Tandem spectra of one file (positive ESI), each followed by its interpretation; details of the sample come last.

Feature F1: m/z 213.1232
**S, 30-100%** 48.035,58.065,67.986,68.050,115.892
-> Tentative composition C10H17N2O3+. (p = 0.58). Elutes at 917 s. Energy setting: 50.
Assigned peaks: 58.065 = C3H8N+ | 68.050 = C4H6N+

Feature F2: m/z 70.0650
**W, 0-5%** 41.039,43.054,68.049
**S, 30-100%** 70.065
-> The ion is C4H8N+. (p = 0.99). Elutes at 918 s. Energy setting: 50.
Assigned peaks: 41.039 = C3H5+ (CH3N lost) | 43.054 = C3H7+ (HCN lost) | 70.065 = precursor

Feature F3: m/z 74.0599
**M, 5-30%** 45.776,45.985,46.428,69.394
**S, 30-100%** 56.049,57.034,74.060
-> The ion is C3H8NO+. Possibly formed in the source. (p = 1.00). Elutes at 918 s. Energy setting: 50.
Assigned peaks: 56.049 = C3H6N+ (H2O lost) | 57.034 = C3H5O+ (NH3 lost) | 74.060 = precursor

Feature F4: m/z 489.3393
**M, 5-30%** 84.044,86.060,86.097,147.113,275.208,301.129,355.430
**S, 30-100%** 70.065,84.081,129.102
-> Ion C22H45N6O6+, likely [M+H]+ of C22H44N6O6; structure open. Likely class: Polypeptides. (p = 0.88) The spectrum may be mixed. Elutes at 919 s. Energy setting: 50.
Assigned peaks: 70.065 = C4H8N+ | 84.044 = C4H6NO+ | 84.081 = C5H10N+ | 86.060 = C4H8NO+ | 86.097 = C5H12N+ | 129.102 = C6H13N2O+ | 147.113 = C6H15N2O2+ | 275.208 = C12H27N4O3+

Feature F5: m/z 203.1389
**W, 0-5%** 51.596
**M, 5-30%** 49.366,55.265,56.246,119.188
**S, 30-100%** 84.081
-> The ion is C9H19N2O3+. A better scan would help confirm this. (p = 0.97). Elutes at 919 s. Energy setting: 50.
Assigned peaks: 84.081 = C5H10N+

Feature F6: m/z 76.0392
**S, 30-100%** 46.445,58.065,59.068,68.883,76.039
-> Tentative composition C2H6NO2+. Much of the strong signal is not assigned to this ion. Elutes at 919 s. Energy setting: 50.

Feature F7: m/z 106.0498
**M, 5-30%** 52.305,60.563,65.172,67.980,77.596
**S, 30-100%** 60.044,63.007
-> Ion C3H8NO3+, likely [M+H]+ of C3H7NO3; structure open. Elutes at 919 s. Energy setting: 50.

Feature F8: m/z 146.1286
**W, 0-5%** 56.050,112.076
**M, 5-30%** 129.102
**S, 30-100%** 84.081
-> [M+H]+ of C6H15N3O; best candidate, uncertain: Lysinamide, NCCCCC(N)C(N)=O. (p = 0.67). Elutes at 919 s. Energy setting: 50.
Chance of each structure for C6H15N3O [M+H]+: Lysinamide, NCCCCC(N)C(N)=O 0.67 | not listed 0.33
Assigned peaks: 84.081 = C5H10N+ (CH6N2O lost) | 129.102 = C6H13N2O+ (NH3 lost)

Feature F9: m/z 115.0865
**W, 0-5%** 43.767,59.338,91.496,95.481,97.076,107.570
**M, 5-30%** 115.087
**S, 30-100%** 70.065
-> The ion is C5H11N2O+. Possibly formed in the source. (p = 1.00). Elutes at 920 s. Energy setting: 50.
Assigned peaks: 70.065 = C4H8N+ (CH3NO lost) | 115.087 = precursor

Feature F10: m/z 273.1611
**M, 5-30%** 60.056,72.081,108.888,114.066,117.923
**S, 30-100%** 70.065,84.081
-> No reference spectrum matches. Formula: undetermined. Fragments with one fitting formula: 84.081 C5H10N+, 72.081 C4H10N+, 70.065 C4H8N+. Commonly read as 84.081 (lysine or pipecolate immonium), 70.065 (proline immonium), though other structures fit. Elutes at 920 s. Energy setting: 50.

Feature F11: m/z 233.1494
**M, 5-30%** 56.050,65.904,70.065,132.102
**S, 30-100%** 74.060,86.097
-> Ion C10H21N2O4+, likely [M+H]+ of C10H20N2O4; structure open. Likely class: Carboxylic acids and derivatives. (p = 0.96). Elutes at 921 s. Energy setting: 50.
Chance of each structure for C10H20N2O4 [M+H]+: Threonylleucine, CC(C)CC(NC(=O)C(N)C(C)O)C(=O)O 0.30 | Thr-Ile, CCC(C)C(NC(=O)C(N)C(C)O)C(=O)O 0.10 | not listed 0.60
Assigned peaks: 56.050 = C3H6N+ | 70.065 = C4H8N+ | 74.060 = C3H8NO+ | 86.097 = C5H12N+ | 132.102 = C6H14NO2+

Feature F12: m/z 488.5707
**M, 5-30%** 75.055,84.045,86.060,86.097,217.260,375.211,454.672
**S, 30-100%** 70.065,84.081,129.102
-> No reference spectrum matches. Formula: undetermined. Fragments with one fitting formula: 129.102 C6H13N2O+, 86.097 C5H12N+, 86.060 C4H8NO+, 84.081 C5H10N+, 84.045 C4H6NO+, 75.055 C2H7N2O+, 70.065 C4H8N+. Commonly read as 86.097 (leucine or isoleucine immonium), 84.081 (lysine or pipecolate immonium), 84.045 (glutamate or glutamine fragment), though other structures fit. Elutes at 921 s. Energy setting: 50.

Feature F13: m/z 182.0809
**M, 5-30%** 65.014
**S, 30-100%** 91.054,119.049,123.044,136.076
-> [M+H]+ of C9H11NO3; a weak lead is Tyrosine, NC(Cc1ccc(O)cc1)C(=O)O or something close to it. (p = 0.53). Elutes at 921 s. Energy setting: 50.
Chance of each structure for C9H11NO3 [M+H]+: Tyrosine, NC(Cc1ccc(O)cc1)C(=O)O 0.42 | 3-Hydroxyphenylalanine, NC(Cc1cccc(O)c1)C(=O)O 0.06 | o-Tyrosine, NC(Cc1ccccc1O)C(=O)O 0.04 | not listed 0.48
Assigned peaks: 91.054 = C7H7+ (C2H5NO3 lost) | 119.049 = C8H7O+ (CH5NO2 lost) | 123.044 = C7H7O2+ (C2H5NO lost) | 136.076 = C8H10NO+ (CH2O2 lost)

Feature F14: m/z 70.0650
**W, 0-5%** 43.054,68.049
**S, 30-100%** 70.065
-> The ion is C4H8N+. (p = 0.99). Elutes at 922 s. Energy setting: 50.
Assigned peaks: 43.054 = C3H7+ (HCN lost) | 70.065 = precursor

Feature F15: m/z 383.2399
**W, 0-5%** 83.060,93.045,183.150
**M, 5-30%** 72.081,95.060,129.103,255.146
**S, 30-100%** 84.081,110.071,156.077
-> [M+H]+ of C17H30N6O4; a weak lead is CC(C)C(NC(=O)C(N)CCCCN)C(=O)NC(Cc1cnc[nH]1)C(=O)O or something close to it. Likely class: Polypeptides. (p = 0.62). Elutes at 922 s. Energy setting: 50.
Chance of each structure for C17H30N6O4 [M+H]+: CC(C)C(NC(=O)C(N)CCCCN)C(=O)NC(Cc1cnc[nH]1)C(=O)O 0.62 | not listed 0.38
Assigned peaks: 72.081 = C4H10N+ | 84.081 = C5H10N+ | 95.060 = C5H7N2+ | 110.071 = C5H8N3+ | 129.103 = C6H13N2O+ | 156.077 = C6H10N3O2+ | 255.146 = C11H19N4O3+

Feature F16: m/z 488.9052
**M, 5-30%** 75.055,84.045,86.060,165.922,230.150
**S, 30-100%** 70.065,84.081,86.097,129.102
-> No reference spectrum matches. Formula: undetermined. Fragments with one fitting formula: 129.102 C6H13N2O+, 86.097 C5H12N+, 86.060 C4H8NO+, 84.081 C5H10N+, 84.045 C4H6NO+, 75.055 C2H7N2O+, 70.065 C4H8N+. Commonly read as 86.097 (leucine or isoleucine immonium), 84.081 (lysine or pipecolate immonium), 84.045 (glutamate or glutamine fragment), though other structures fit. The spectrum may be mixed. Elutes at 922 s. Energy setting: 50.

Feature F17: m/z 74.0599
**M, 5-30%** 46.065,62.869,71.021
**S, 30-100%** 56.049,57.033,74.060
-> The ion is C3H8NO+. Possibly formed in the source. (p = 1.00). Elutes at 923 s. Energy setting: 50.
Assigned peaks: 46.065 = C2H8N+ (CO lost) | 56.049 = C3H6N+ (H2O lost) | 57.033 = C3H5O+ (NH3 lost) | 74.060 = precursor

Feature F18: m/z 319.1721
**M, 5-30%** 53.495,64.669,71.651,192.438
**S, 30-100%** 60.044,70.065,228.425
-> The ion is C11H23N6O5+. A better scan would help confirm this. Much of the strong signal is not assigned to this ion. Elutes at 923 s. Energy setting: 50.

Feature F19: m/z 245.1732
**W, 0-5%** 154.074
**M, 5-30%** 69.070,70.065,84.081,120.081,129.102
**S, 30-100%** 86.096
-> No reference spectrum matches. Formula: undetermined. Fragments with one fitting formula: 120.081 C8H10N+, 86.096 C5H12N+, 84.081 C5H10N+, 70.065 C4H8N+, 69.070 C5H9+. Commonly read as 86.096 (leucine or isoleucine immonium), 70.065 (proline immonium), though other structures fit. The spectrum may be mixed. Elutes at 923 s. Energy setting: 50.

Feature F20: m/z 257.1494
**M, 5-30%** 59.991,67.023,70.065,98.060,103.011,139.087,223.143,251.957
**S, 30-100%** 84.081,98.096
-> Ion C12H21N2O4+, likely [M+H]+ of C12H20N2O4; structure open. (p = 0.73). Elutes at 923 s. Energy setting: 50.
Chance of each structure for C12H20N2O4 [M+H]+: CCC(C)C(NC(=O)CN1CCCC1=O)C(=O)O 0.10 | CC(C)CC(NC(=O)C1CCCN1C=O)C(=O)O (in silico) 0.06 | CCC(C)C(NC(=O)C1CCCN1C=O)C(=O)O (in silico) 0.05 | CC(C)CC(NC(=O)CN1CCCC1=O)C(=O)O 0.03 | not listed 0.76
Assigned peaks: 70.065 = C4H8N+ | 84.081 = C5H10N+ | 98.060 = C5H8NO+ | 98.096 = C6H12N+ | 139.087 = C7H11N2O+

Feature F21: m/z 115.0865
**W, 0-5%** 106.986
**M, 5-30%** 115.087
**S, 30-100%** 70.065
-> The ion is C5H11N2O+. A better scan would help confirm this. (p = 0.98). Elutes at 924 s. Energy setting: 50.
Chance of each structure: 3-aminopiperidin-2-one, NC1CCCNC1=O as [M+H]+ 0.31 | Ornithine, NCCCC(N)C(=O)O as [M+H-H2O]+ 0.25 | prolinamide, NC(=O)C1CCCN1 as [M+H]+ 0.06 | not listed 0.38
Assigned peaks: 70.065 = C4H8N+ (CH3NO lost) | 115.087 = precursor

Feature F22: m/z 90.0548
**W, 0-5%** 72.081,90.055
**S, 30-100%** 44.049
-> [M+H]+ of C3H7NO2; best candidate, uncertain: Alanine, CC(N)C(=O)O. Likely class: Carboxylic acids and derivatives. (p = 0.51). Elutes at 925 s. Energy setting: 50.
Chance of each structure for C3H7NO2 [M+H]+: Alanine, CC(N)C(=O)O 0.51 | Sarcosine, CNCC(=O)O 0.13 | not listed 0.36
Assigned peaks: 44.049 = C2H6N+ (CH2O2 lost) | 90.055 = precursor

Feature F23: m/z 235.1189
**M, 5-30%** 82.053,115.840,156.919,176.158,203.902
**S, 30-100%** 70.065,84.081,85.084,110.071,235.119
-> Likely Cyclo(his-pro), O=C1C(Cc2cnc[nH]2)N=C(O)C2CCCN12 (C11H14N4O2, [M+H]+). (p = 0.87). Elutes at 925 s. Energy setting: 50.
Chance of each structure for C11H14N4O2 [M+H]+: Cyclo(his-pro), O=C1C(Cc2cnc[nH]2)N=C(O)C2CCCN12 0.87 | not listed 0.13
Assigned peaks: 70.065 = C4H8N+ pyrrolinium (proline/pyrrolidine immonium) | 84.081 = C5H10N+ | 110.071 = C5H8N3+ histidine immonium | 235.119 = precursor

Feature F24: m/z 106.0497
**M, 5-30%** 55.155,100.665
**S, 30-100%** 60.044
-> Ion C3H8NO3+, likely [M+H]+ of C3H7NO3; structure open. A better scan would help confirm this. (p = 0.92). Elutes at 925 s. Energy setting: 50.
Chance of each structure for C3H7NO3 [M+H]+: SERINE, NC(CO)C(=O)O 0.46 | [(1S)-1-carboxyethyl]-oxidoazanium, CC([NH2+][O-])C(=O)O 0.04 | not listed 0.50
Assigned peaks: 60.044 = C2H6NO+ (CH2O2 lost)

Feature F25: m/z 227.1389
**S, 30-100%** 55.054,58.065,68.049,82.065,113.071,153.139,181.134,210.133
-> Ion C11H19N2O3+, likely [M+H]+ of C11H18N2O3; structure open. (p = 0.83). Elutes at 926 s. Energy setting: 50.
Assigned peaks: 55.054 = C4H7+ | 58.065 = C3H8N+ | 68.049 = C4H6N+ | 82.065 = C5H8N+ | 113.071 = C5H9N2O+ | 153.139 = C9H17N2+ (C2H2O3 lost) | 181.134 = C10H17N2O+ (CH2O2 lost)

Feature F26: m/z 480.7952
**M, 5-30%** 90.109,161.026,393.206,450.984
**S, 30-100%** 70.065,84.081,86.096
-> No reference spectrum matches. Formula: undetermined. Fragments with one fitting formula: 86.096 C5H12N+, 84.081 C5H10N+, 70.065 C4H8N+. Commonly read as 86.096 (leucine or isoleucine immonium), 84.081 (lysine or pipecolate immonium), 70.065 (proline immonium), though other structures fit. The spectrum may be mixed. Elutes at 926 s. Energy setting: 50.

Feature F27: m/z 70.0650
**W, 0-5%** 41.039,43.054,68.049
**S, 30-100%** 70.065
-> The ion is C4H8N+. (p = 0.99). Elutes at 927 s. Energy setting: 50.
Assigned peaks: 41.039 = C3H5+ (CH3N lost) | 43.054 = C3H7+ (HCN lost) | 70.065 = precursor

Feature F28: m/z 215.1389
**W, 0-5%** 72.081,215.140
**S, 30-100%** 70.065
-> [M+H]+ of C10H18N2O3; probably H-Pro-Val-OH, CC(C)C(NC(=O)C1CCCN1)C(=O)O or a near isomer. (p = 0.78). Elutes at 927 s. Energy setting: 50.
Chance of each structure for C10H18N2O3 [M+H]+: H-Pro-Val-OH, CC(C)C(NC(=O)C1CCCN1)C(=O)O 0.78 | not listed 0.22
Assigned peaks: 70.065 = C4H8N+ | 215.140 = precursor

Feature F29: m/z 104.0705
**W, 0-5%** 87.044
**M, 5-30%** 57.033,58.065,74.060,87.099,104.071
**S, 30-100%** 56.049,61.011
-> Ion C4H10NO2+, likely [M+H]+ of C4H9NO2; structure open. (p = 0.86). Elutes at 927 s. Energy setting: 50.
Chance of each structure for C4H9NO2 [M+H]+: (3-aminooxetan-3-yl)methanol, NC1(CO)COC1 0.11 | not listed 0.89
Assigned peaks: 56.049 = C3H6N+ (CH4O2 lost) | 57.033 = C3H5O+ (CH5NO lost) | 58.065 = C3H8N+ (CH2O2 lost) | 74.060 = C3H8NO+ (CH2O lost) | 104.071 = precursor

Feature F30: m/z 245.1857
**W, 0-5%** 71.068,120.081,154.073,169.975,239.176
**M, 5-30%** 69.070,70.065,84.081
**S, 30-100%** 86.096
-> [M+H]+ of C12H24N2O3; a weak lead is H-Leu-Ile-OH, CCC(C)C(NC(=O)C(N)CC(C)C)C(=O)O or something close to it. Likely class: Carboxylic acids and derivatives. (p = 0.57). Elutes at 931 s. Energy setting: 50.
Assigned peaks: 69.070 = C5H9+ | 70.065 = C4H8N+ | 84.081 = C5H10N+ | 86.096 = C5H12N+

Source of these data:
Species: Escherichia coli
Acquired on: Thermo Orbitrap Exploris 240
Material: culture supernatant
Strain: clinical isolate
Dose: 4x MIC
Time: 4 h
Project: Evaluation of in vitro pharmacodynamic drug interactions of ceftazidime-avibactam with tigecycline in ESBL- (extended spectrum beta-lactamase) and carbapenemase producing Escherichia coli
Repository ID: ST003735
